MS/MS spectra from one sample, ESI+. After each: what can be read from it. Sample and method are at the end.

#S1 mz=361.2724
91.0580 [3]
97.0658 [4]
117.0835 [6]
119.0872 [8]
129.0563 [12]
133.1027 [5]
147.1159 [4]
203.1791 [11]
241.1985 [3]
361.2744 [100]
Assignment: Ion formula C23H37O3+; adduct and structure open. A better scan would help confirm this. Retention time: 7.3 min.

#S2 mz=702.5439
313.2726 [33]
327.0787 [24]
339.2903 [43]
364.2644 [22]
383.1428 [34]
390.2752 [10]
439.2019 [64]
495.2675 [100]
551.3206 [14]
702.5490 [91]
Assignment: Ion formula C39H77NO7P+; adduct and structure open. Retention time: 7.6 min.

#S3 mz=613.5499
313.2736 [10] (C19H37O3+)
314.2771 [24]
315.2805 [26] (C21H35N2+)
316.2829 [12]
337.2726 [8]
338.2780 [21]
339.2804 [24]
340.2831 [17] (C20H38NO3+)
578.5124 [100] (C36H68NO4+ loss of H2O + NH3)
613.5500 [43] (C36H73N2O5+ (precursor))
Assignment: Tentative composition C36H73N2O5+. Retention time: 7.6 min.

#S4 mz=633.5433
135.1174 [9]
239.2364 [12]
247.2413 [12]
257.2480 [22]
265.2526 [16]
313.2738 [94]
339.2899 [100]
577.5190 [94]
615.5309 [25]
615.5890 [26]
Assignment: Mass differences fit H2O to 615.5309. Tentative formulas, best first: C35H73N2O7+ (83% of fragment height); C38H74NaO5+ (79% of fragment height). The first would be C35H72N2O7 as [M+H]+. If C35H73N2O7+: peaks explained: 615.5309 C35H71N2O6+, 577.5190 C32H69N2O6+, 339.2899 C21H39O3+, 313.2738 C19H37O3+, 265.2526 C18H33O+, 257.2480 C16H33O2+, 247.2413 C18H31+, 239.2364 C16H31O+, 135.1174 C10H15+. Retention time: 7.9 min.

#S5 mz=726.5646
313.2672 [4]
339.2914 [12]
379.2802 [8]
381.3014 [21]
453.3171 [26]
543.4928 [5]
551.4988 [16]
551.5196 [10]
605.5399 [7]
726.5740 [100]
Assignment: Not annotated. Retention time: 7.9 min.

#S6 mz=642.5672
342.3108 [6]
355.2848 [30] (C21H39O4+)
369.3014 [61] (C22H41O4+)
383.3178 [22] (C23H43O4+)
397.3324 [14] (C24H45O4+)
523.4745 [19] (C33H63O4+ loss of C5H13NO2)
537.4869 [19] (C34H65O4+ loss of C4H11NO2)
565.5190 [18] (C36H69O4+ loss of C2H7NO2)
607.5585 [79]
642.5692 [100] (C38H76NO6+ (precursor))
Assignment: Tentative composition C38H76NO6+. Retention time: 8.5 min.

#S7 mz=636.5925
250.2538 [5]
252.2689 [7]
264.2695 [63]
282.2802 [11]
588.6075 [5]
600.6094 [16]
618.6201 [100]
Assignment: Tentative composition C40H78NO4+. This ion alone may not settle the call. Much of the strong signal is not assigned to this ion. Retention time: 8.7 min.

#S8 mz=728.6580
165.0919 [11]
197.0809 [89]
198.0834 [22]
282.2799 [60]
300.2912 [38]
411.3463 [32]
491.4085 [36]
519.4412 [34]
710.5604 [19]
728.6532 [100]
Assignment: Tentative formulas, best first: C47H86NO4+ (70% of fragment height). If C47H86NO4+: main product ions: 519.4412 C33H59O4+, 491.4085 C31H55O4+, 411.3463 C25H47O4+, 300.2912 C18H38NO2+, 282.2799 C18H36NO+, 197.0809 C10H13O4+, 165.0919 C10H13O2+. Retention time: 8.8 min.

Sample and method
Organism listed for the study: Homo sapiens/Rattus norvegicus
Method: QTOF positive mode
Title: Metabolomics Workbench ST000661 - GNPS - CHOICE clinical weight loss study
